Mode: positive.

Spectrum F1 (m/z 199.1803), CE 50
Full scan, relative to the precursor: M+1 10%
189.1450 (243), 185.5277 (216), 74.0965 (999, C4H12N+)
Interpretation: Likely formula C11H22N2O ([M+H]+, ion C11H23N2O+). Likely class: Organic carbonic acids and derivatives. A better scan would help confirm this. Eluted at 1063 s.
Candidates for C11H22N2O [M+H]+, with the chance of each: 3-cyclohexyl-1,1-diethylurea, CCN(CC)C(=O)NC1CCCCC1: 18% | not listed: 82%

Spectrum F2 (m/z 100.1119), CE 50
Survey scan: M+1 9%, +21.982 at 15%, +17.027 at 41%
100.1119 (999, precursor), 83.0853 (73, C6H11+), 72.0805 (59, C4H10N+), 55.0543 (225, C4H7+), 45.0343 (57)
Interpretation: Likely formula C6H13N ([M+H]+, ion C6H14N+). Eluted at 1064 s.
Candidates for C6H13N [M+H]+, with the chance of each: Hexamethyleneimine, C1CCCNCC1: 30% | Cyclohexylamine, NC1CCCCC1: 7% | 2,2,3-trimethylcyclopropan-1-amine, CC1C(N)C1(C)C: 6% | not listed: 57%

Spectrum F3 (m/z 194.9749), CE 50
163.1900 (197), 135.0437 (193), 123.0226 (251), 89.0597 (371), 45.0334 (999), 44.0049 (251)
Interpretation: Unknown. The spectrum may be mixed. Eluted at 1062 s.

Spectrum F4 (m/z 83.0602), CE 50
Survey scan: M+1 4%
83.0603 (191, precursor), 55.4156 (33), 42.0338 (999, C2H4N+)
Interpretation: Composition C4H7N2+; not identified further. A better scan would help confirm this. Eluted at 1063 s.

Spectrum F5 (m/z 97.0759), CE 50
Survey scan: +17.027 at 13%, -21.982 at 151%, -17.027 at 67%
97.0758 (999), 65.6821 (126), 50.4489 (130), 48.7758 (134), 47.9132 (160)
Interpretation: Tentative composition C5H9N2+. May be an in-source fragment. Eluted at 1063 s.

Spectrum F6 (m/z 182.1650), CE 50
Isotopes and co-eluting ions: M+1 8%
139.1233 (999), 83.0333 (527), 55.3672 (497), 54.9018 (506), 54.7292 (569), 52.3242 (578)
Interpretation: Composition C10H20N3+; not identified further. A better scan would help confirm this. Some main peaks are unassigned, so the spectrum may be mixed. Eluted at 1063 s.

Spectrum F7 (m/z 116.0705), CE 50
116.0707 (217, precursor), 98.0961 (333), 73.0842 (247), 72.0808 (389, C4H10N+), 70.0650 (999, C4H8N+), 44.0494 (85, C2H6N+)
Interpretation: Likely formula C5H9NO2 ([M+H]+, ion C5H10NO2+). Likely class: Carboxylic acids and derivatives. The spectrum may be mixed. Eluted at 1063 s.
Candidates for C5H9NO2 [M+H]+, with the chance of each: Proline, O=C(O)C1CCCN1: 43% | 3-amino-4-methyloxolan-2-one, CC1COC(=O)C1N: 3% | not listed: 54%

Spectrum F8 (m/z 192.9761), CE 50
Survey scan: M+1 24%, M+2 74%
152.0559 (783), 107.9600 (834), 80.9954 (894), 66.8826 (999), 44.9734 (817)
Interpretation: Reads as inorganic or metal-containing ion. Eluted at 1062 s.

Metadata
Organism or sample type: Homo sapiens (uninfected)
Mass spectrometer: Thermo Orbitrap Exploris 240
This injection: health: uninfected; material: red blood cells; time: 8 h; dose: 41 µM; chromatography: HILIC; Atlantis Premier BEH Z-HILIC (100 x 2.1mm, 1.7um)
Study: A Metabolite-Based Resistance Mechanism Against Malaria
